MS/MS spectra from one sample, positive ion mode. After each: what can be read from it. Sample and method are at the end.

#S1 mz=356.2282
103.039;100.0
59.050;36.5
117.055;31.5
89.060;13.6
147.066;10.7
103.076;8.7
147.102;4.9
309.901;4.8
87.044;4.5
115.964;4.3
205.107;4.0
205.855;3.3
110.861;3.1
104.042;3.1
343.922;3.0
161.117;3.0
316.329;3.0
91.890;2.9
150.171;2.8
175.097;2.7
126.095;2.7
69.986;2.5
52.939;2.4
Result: Tentatively CCOC(=O)COCCOCCOCCOCCOCCOC or a related isomer (C15H30O8, [M+NH4]+). Class: Carboxylic acids and derivatives. Confidence 0.51. RT = 2.8 min.
Candidates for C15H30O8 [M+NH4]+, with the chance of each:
CCOCCOCCOCCOCCOCCOCC(=O)OC: 0.06
CCOC(=O)COCCOCCOCCOCCOCCOC: 0.06
none of these: 0.88
Peaks:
m/z 147.102 C7H15O3+
m/z 147.066 C6H11O4+
m/z 117.055 C5H9O3+
m/z 103.076 C5H11O2+
m/z 103.039 C4H7O3+
m/z 89.060 C4H9O2+
m/z 87.044 C4H7O2+
m/z 59.050 C3H7O+

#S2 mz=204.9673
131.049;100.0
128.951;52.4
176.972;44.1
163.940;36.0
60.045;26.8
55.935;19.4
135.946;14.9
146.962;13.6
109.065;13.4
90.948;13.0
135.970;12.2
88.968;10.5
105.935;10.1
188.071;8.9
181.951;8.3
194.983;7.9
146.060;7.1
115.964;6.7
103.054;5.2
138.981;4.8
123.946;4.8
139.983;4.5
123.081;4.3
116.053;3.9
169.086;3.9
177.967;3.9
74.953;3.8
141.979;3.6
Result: Reads as inorganic or metal-containing ion. Confidence 0.80. RT = 2.9 min

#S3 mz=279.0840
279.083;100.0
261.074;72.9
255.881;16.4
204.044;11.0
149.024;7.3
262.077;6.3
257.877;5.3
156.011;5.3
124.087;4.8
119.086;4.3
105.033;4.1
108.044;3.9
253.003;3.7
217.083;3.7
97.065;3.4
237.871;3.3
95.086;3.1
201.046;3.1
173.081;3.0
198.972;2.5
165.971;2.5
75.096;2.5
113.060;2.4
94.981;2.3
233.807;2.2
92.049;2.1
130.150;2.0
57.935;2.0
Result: Tentative composition C12H16NaO6+. Confidence 0.59. RT = 2.8 min.
Peaks:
m/z 279.083 precursor
m/z 261.074 C12H14NaO5+ loss of H2O
m/z 217.083 C11H14NaO3+ loss of CH2O3
m/z 173.081 C8H13O4+ loss of C4H3NaO2
m/z 149.024 C8H5O3+ loss of C4H11NaO3
m/z 119.086 C9H11+ loss of C3H5NaO6
m/z 105.033 C7H5O+ loss of C5H11NaO5
m/z 97.065 C6H9O+ loss of C6H7NaO5
m/z 95.086 C7H11+ loss of C5H5NaO6

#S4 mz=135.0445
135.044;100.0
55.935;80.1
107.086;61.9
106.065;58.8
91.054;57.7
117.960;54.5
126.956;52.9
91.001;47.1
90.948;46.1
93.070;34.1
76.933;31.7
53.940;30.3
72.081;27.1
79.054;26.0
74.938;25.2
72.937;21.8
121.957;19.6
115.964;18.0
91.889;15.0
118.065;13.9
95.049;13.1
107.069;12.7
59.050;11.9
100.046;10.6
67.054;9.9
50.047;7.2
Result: Tentative composition C8H7O2+. May be an in-source fragment. Some main peaks are unassigned, so the spectrum may be mixed. RT = 2.7 min

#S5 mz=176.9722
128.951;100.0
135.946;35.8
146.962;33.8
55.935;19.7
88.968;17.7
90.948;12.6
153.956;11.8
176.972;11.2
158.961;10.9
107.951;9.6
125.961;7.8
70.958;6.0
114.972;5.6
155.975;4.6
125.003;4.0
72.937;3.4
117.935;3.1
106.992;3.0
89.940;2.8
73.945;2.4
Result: Reads as inorganic or metal-containing ion. Confidence 0.80. RT = 2.7 min

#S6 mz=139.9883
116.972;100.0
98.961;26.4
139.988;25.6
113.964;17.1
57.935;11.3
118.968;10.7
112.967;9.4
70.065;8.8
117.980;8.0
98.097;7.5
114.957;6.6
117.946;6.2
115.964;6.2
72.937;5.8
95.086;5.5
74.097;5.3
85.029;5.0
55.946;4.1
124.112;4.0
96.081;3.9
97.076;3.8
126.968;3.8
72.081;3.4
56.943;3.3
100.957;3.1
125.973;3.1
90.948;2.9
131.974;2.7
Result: Reads as inorganic or metal-containing ion. Confidence 0.80. RT = 2.8 min

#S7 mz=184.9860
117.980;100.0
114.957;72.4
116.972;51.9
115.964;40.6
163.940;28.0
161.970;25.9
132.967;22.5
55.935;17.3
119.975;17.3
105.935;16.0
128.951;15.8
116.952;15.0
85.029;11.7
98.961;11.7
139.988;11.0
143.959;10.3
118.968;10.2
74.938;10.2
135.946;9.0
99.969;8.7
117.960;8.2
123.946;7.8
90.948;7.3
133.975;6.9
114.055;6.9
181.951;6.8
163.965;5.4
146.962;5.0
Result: Reads as inorganic or metal-containing ion. Confidence 0.80. RT = 2.7 min

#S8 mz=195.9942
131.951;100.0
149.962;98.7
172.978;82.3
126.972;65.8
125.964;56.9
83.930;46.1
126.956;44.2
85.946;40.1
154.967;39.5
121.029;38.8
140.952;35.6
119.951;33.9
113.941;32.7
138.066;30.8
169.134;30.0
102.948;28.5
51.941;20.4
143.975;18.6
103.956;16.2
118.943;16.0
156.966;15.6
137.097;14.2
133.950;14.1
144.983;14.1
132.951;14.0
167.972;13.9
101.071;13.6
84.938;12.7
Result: Reads as inorganic or metal-containing ion. Confidence 0.80. RT = 2.6 min

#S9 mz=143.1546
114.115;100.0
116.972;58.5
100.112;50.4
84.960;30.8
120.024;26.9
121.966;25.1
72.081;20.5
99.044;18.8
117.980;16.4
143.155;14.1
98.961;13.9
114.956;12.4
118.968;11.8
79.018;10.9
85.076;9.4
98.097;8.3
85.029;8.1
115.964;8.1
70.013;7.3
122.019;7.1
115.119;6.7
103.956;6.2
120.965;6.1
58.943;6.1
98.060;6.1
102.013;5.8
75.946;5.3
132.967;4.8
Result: C8H19N2+; most likely C8H18N2 as [M+H]+. No structure assigned. Some main peaks are unassigned, so the spectrum may be mixed. RT = 2.9 min

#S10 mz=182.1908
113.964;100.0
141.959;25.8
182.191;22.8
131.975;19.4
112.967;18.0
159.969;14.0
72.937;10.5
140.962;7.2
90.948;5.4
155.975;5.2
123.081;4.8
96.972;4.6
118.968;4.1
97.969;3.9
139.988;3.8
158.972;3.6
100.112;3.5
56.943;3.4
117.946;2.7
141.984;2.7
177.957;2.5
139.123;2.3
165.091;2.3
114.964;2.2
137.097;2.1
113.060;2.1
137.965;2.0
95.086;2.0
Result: Reads as inorganic or metal-containing ion. Confidence 0.80. RT = 2.7 min

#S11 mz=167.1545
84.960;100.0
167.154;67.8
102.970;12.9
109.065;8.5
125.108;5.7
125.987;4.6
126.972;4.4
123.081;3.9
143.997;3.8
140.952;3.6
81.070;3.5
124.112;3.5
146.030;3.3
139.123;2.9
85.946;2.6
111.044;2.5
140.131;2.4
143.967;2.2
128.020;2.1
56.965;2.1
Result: Tentative composition C10H19N2+. The call may need more than this one scan. Some main peaks are unassigned, so the spectrum may be mixed. RT = 2.9 min

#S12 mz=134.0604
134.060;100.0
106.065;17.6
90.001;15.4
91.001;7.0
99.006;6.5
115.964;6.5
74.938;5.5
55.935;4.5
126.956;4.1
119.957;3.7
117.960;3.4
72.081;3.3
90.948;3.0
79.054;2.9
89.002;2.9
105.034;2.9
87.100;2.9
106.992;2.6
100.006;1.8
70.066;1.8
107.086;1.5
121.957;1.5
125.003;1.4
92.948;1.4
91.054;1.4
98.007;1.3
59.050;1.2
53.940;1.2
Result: C8H8NO+; most likely C8H7NO as [M+H]+. No structure assigned. RT = 2.8 min

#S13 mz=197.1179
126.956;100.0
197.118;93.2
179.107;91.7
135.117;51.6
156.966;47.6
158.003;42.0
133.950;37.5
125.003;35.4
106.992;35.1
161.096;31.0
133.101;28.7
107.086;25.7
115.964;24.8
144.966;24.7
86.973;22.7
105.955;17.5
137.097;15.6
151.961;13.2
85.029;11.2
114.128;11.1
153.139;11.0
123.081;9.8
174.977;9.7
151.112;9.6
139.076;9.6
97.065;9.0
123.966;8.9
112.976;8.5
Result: Tentative composition C11H17O3+. Some main peaks are unassigned, so the spectrum may be mixed. RT = 2.8 min

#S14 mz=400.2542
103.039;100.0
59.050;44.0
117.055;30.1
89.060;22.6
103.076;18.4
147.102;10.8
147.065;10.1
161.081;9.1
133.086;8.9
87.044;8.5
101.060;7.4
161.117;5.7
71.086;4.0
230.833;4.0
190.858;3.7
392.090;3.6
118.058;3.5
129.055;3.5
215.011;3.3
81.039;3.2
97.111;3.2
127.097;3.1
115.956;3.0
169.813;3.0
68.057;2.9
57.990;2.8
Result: Tentatively CCOC(=O)COCCOCCOCCOCCOCCOCCOC or a related isomer (C17H34O9, [M+NH4]+). Confidence 0.51. RT = 2.9 min.
Candidates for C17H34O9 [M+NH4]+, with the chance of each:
CCOCCOCCOCCOCCOCCOCCOCC(=O)OC: 0.14
CCOC(=O)COCCOCCOCCOCCOCCOCCOC: 0.12
none of these: 0.74
Peaks:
m/z 161.117 C8H17O3+
m/z 161.081 C7H13O4+
m/z 147.102 C7H15O3+
m/z 147.065 C6H11O4+
m/z 133.086 C6H13O3+
m/z 117.055 C5H9O3+
m/z 103.076 C5H11O2+
m/z 103.039 C4H7O3+
m/z 101.060 C5H9O2+
m/z 89.060 C4H9O2+
m/z 87.044 C4H7O2+
m/z 59.050 C3H7O+

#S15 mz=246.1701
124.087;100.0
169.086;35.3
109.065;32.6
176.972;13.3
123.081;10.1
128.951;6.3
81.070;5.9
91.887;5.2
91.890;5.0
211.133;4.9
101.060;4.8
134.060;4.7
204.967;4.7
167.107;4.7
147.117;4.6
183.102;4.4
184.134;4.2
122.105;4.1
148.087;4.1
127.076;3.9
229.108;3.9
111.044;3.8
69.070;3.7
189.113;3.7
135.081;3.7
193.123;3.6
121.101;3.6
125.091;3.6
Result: C12H24NO4+; most likely C12H20O4 as [M+NH4]+. No structure assigned. RT = 2.9 min

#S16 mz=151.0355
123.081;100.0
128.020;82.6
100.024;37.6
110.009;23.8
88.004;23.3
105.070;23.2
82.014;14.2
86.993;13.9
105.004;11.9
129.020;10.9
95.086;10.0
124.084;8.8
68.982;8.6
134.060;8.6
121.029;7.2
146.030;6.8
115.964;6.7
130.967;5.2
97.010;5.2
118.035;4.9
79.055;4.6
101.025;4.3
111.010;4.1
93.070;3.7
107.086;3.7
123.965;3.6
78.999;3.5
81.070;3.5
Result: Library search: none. Formula: undetermined. RT = 2.6 min

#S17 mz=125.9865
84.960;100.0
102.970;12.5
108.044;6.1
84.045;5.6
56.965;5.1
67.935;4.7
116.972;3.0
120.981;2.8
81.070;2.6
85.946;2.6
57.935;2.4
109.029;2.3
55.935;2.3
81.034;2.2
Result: Probably not a sample metabolite as such: calcium adduct ion, CaC3H4NO2+. Confidence 0.65. RT = 2.9 min

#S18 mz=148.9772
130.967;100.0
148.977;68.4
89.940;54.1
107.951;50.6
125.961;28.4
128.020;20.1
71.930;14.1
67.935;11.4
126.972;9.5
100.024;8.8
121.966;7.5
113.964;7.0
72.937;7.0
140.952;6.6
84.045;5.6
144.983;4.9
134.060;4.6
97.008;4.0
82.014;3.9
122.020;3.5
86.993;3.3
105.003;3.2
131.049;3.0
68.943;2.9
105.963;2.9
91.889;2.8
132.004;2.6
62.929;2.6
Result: Reads as inorganic or metal-containing ion. Confidence 0.80. RT = 2.8 min

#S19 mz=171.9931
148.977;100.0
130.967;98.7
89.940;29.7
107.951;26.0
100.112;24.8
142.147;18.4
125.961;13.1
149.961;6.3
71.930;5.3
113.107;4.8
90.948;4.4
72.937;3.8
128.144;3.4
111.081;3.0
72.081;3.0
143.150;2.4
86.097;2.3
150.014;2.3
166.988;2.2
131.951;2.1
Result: Reads as inorganic or metal-containing ion. Confidence 0.80. RT = 2.7 min

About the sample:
Source: Homo sapiens
MS platform: Q Exactive
Study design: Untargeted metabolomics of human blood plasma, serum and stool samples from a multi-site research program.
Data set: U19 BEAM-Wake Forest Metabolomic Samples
Tags: Serum, Plasma, Fecal
Repository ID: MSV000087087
